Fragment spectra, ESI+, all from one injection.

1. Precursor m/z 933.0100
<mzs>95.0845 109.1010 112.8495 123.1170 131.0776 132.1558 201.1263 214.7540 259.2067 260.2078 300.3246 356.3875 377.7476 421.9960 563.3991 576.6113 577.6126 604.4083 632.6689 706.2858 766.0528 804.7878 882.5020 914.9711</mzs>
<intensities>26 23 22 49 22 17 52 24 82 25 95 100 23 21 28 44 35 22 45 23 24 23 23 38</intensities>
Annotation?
By mass alone: 123.1170 C9H15+, 109.1010 C8H13+. No formula scored well. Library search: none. Eluted at 74.7 min.

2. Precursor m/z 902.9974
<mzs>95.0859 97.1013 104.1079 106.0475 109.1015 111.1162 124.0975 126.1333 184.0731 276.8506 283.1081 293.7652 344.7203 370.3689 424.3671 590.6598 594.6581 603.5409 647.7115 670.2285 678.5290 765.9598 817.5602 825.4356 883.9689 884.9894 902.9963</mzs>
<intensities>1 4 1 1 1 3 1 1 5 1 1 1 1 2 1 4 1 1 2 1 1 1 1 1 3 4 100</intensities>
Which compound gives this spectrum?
Precursor loses H2O to 884.9894. By mass alone: 111.1162 C8H15+, 109.1015 C8H13+, 104.1079 C5H14NO+, 97.1013 C7H13+, 95.0859 C7H11+. No formula scored well. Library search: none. Eluted at 74.9 min.

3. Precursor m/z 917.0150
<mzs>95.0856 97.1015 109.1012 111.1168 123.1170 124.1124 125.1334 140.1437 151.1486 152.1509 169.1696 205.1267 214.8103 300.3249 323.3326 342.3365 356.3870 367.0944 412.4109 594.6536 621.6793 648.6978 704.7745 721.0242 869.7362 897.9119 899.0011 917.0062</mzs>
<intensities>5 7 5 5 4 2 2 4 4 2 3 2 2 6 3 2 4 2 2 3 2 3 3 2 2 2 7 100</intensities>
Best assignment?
By mass alone: 169.1696 C10H21N2+, 151.1486 C11H19+, 140.1437 C9H18N+, 125.1334 C9H17+, 124.1124 C8H14N+, 123.1170 C9H15+, 111.1168 C8H15+, 109.1012 C8H13+, 97.1015 C7H13+, 95.0856 C7H11+. No formula scored well. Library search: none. Eluted at 75.0 min.

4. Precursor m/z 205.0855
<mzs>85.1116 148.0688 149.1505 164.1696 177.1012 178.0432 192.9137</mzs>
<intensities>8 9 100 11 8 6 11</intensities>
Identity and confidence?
Ion formula probably C12H13O3+. This scan alone may not settle the call. Much of the strong signal is not assigned to this ion. Eluted at 75.0 min.

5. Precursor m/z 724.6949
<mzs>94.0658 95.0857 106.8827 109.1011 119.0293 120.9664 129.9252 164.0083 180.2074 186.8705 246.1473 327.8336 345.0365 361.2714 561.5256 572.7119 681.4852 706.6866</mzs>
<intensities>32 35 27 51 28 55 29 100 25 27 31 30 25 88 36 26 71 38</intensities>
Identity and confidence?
Ion formula probably C49H90NO2+. Eluted at 75.0 min.

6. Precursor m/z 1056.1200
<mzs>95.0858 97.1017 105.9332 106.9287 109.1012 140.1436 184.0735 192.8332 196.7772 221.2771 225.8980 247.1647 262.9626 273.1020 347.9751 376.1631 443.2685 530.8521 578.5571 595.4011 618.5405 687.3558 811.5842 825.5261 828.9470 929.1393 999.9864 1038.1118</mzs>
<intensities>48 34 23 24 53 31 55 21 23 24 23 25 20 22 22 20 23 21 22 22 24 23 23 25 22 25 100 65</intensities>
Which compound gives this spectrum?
Precursor loses H2O to 1038.1118. By mass alone: 140.1436 C9H18N+, 109.1012 C8H13+, 97.1017 C7H13+, 95.0858 C7H11+. No formula scored well. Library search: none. Eluted at 75.1 min.

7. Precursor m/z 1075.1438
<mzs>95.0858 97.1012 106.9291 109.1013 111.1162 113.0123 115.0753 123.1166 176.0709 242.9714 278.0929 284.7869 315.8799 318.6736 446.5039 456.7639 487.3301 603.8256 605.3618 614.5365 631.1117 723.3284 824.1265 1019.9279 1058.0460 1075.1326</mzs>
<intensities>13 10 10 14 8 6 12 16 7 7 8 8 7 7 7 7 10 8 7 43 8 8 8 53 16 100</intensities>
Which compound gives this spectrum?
By mass alone: 123.1166 C9H15+, 111.1162 C8H15+, 109.1013 C8H13+, 97.1012 C7H13+, 95.0858 C7H11+. No formula scored well. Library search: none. Eluted at 75.1 min.

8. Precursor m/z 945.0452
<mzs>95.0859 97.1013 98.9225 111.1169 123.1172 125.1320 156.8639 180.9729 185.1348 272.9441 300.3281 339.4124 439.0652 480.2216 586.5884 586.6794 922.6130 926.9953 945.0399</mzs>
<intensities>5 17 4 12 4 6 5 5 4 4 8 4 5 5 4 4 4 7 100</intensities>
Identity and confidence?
By mass alone: 125.1320 C9H17+, 123.1172 C9H15+, 111.1169 C8H15+, 97.1013 C7H13+, 95.0859 C7H11+. No formula scored well. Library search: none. Eluted at 75.4 min.

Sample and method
Sample origin: Homo sapiens
Acquired on: LTQ Orbitrap Velos
Run details: time: 12 h; treatment: mock infection; material: primary human airway epithelial cells; method: lipidomics LC-MS/MS positive mode, HSS T3 column, LTQ Orbitrap Velos
Study: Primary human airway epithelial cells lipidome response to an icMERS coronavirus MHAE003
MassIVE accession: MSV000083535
